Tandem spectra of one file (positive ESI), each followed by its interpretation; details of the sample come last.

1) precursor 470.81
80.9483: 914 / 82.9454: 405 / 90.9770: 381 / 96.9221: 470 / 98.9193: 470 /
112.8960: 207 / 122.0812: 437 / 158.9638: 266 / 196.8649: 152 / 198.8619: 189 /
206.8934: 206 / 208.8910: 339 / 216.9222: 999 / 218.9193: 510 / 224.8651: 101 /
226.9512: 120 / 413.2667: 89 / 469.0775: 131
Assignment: Likely inorganic or metal-containing ion. Retention 2.8 min.

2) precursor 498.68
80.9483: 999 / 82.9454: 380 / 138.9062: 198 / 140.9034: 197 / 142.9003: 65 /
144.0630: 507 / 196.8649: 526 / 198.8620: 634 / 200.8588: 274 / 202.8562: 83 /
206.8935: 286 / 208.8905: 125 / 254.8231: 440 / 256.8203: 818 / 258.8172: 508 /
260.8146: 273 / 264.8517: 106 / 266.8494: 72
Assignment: Likely inorganic or metal-containing ion. Retention 2.8 min.

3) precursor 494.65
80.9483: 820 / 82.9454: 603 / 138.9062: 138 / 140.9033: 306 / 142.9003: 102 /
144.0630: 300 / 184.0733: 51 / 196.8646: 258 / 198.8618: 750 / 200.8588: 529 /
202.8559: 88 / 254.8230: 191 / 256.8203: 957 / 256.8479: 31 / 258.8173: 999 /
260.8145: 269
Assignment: Likely inorganic or metal-containing ion. Retention 3.0 min.

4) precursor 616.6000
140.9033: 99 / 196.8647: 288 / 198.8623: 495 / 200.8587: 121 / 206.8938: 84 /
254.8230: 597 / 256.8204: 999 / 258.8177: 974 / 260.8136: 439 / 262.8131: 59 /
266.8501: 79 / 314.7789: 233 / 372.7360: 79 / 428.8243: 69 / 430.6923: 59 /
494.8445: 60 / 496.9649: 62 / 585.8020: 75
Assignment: Likely inorganic or metal-containing ion. Retention 2.8 min.

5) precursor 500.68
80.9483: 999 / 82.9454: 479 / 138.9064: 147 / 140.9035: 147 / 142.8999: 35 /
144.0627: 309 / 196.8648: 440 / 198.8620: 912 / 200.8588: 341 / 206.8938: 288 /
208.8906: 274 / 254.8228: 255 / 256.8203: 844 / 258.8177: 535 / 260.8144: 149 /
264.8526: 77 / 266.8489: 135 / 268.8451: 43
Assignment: Likely inorganic or metal-containing ion. Retention 2.8 min.

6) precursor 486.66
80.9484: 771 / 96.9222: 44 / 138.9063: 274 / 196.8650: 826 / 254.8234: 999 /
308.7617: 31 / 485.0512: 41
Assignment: Likely inorganic or metal-containing ion. Retention 2.9 min.

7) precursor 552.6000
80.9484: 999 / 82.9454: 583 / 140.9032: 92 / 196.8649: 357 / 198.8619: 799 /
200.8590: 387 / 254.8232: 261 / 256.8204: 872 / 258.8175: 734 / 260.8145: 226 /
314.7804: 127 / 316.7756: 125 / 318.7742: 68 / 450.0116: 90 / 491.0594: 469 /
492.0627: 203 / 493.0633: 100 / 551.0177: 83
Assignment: Likely inorganic or metal-containing ion. Retention 2.9 min.

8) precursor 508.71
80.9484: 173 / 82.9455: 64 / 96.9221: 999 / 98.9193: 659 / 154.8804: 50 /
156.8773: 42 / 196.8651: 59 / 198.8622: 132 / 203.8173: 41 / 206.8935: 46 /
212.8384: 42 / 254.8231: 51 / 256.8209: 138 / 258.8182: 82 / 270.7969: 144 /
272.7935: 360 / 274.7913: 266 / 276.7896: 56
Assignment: Likely inorganic or metal-containing ion. Retention 2.8 min.

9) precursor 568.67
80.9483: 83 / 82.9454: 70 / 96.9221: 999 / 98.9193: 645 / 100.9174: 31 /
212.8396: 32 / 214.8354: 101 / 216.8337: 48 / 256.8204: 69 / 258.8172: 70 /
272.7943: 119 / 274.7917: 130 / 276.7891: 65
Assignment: Likely inorganic or metal-containing ion. Retention 2.8 min.

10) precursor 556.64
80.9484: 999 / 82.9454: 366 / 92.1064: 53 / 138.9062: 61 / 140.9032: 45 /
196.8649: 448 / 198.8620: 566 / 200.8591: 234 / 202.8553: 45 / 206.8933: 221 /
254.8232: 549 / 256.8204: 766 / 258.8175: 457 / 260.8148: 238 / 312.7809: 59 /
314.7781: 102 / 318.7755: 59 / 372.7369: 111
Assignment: Likely inorganic or metal-containing ion. Retention 2.8 min.

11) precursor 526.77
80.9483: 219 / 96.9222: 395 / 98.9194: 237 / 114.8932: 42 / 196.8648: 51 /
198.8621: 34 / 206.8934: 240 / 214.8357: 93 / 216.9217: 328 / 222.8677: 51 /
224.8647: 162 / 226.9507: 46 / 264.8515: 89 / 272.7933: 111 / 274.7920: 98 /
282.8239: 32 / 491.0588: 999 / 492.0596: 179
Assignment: Likely inorganic or metal-containing ion. Retention 2.8 min.

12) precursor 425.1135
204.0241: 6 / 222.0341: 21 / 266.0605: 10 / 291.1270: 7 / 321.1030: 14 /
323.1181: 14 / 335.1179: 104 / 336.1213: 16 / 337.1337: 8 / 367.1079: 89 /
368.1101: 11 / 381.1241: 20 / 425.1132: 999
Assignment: Likely iron adduct ion: FeC18H27NO7+. Retention 2.9 min.

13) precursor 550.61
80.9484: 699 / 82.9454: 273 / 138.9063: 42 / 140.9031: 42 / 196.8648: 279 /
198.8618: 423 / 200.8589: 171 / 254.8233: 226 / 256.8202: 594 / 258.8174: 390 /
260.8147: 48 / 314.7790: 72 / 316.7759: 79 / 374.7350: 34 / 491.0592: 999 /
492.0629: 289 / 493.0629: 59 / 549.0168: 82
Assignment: Likely inorganic or metal-containing ion. Retention 2.8 min.

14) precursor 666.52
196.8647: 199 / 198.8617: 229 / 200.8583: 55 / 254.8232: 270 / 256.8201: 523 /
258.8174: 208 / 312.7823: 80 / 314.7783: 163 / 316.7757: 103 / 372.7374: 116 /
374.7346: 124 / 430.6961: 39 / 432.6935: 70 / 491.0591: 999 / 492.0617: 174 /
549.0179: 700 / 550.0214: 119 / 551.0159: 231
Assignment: Likely inorganic or metal-containing ion. Retention 2.8 min.

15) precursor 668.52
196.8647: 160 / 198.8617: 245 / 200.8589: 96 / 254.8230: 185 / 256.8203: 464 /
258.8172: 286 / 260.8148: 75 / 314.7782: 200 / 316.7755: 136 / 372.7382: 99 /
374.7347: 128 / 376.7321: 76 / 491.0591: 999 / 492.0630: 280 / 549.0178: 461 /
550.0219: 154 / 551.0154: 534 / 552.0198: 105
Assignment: Likely inorganic or metal-containing ion. Retention 2.9 min.

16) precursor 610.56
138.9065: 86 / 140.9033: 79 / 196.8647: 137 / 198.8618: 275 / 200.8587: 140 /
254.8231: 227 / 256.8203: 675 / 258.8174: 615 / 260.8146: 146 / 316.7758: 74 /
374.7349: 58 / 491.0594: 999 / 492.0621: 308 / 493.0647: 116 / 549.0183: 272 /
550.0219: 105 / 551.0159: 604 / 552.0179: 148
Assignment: Likely inorganic or metal-containing ion. Retention 2.9 min.

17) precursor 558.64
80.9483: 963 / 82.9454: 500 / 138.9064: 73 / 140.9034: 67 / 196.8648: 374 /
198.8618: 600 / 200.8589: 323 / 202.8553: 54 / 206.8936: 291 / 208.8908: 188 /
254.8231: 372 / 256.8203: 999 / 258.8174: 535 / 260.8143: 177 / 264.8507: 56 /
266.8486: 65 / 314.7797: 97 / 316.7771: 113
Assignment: Likely inorganic or metal-containing ion. Retention 2.8 min.

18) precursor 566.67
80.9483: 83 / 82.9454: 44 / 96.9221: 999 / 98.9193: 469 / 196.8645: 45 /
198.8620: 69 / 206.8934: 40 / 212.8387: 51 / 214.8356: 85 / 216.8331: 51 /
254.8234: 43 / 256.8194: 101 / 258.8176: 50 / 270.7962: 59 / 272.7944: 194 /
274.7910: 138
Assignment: Likely inorganic or metal-containing ion. Retention 2.8 min.

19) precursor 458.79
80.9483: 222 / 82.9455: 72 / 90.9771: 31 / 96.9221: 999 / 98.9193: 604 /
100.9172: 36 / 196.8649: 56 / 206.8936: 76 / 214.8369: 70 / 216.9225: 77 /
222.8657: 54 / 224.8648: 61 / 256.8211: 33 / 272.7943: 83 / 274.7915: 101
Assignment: Likely inorganic or metal-containing ion. Retention 2.8 min.

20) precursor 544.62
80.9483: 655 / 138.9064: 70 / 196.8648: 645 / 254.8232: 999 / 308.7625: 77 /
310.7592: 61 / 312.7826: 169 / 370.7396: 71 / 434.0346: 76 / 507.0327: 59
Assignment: Likely inorganic or metal-containing ion. Retention 3.0 min.

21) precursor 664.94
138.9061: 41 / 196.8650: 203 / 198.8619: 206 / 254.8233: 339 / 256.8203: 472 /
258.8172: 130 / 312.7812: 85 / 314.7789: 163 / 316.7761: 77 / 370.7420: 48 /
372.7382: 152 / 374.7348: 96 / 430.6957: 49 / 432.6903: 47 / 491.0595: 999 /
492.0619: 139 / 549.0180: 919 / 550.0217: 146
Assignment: Likely inorganic or metal-containing ion. Retention 2.9 min.

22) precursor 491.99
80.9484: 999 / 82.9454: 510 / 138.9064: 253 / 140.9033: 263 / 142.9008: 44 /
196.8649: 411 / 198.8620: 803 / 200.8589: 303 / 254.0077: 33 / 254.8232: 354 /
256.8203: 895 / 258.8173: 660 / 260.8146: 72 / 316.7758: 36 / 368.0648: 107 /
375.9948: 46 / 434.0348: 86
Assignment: Likely inorganic or metal-containing ion. Retention 2.9 min.

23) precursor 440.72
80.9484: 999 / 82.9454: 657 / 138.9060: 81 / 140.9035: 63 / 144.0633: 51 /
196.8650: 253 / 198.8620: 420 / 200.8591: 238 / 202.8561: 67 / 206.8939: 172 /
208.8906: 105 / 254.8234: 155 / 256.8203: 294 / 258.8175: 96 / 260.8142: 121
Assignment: Likely inorganic or metal-containing ion. Retention 2.8 min.

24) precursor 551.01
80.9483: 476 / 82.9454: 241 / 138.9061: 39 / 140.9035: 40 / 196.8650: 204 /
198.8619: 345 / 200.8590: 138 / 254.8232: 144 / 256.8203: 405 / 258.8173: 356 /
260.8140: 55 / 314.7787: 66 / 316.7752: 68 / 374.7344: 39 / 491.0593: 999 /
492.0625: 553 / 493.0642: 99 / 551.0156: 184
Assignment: Likely inorganic or metal-containing ion. Retention 2.9 min.

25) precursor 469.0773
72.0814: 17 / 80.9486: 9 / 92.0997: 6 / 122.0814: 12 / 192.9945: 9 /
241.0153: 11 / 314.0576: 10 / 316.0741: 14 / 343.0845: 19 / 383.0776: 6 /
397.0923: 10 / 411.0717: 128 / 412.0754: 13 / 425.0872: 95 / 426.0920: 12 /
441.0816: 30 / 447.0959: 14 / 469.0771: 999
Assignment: Fragments with one fitting formula: 122.0814 C4H12NO3+, 72.0814 C4H10N+. Retention 2.9 min.

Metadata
Organism: Theonella swinhoei
MS platform: Q Exactive
Study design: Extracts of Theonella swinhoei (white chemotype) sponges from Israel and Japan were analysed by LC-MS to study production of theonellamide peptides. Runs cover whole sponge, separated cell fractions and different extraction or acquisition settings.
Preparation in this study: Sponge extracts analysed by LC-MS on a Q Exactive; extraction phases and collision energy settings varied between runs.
Project: Theonella swinhoei (white chemotype)
Accession: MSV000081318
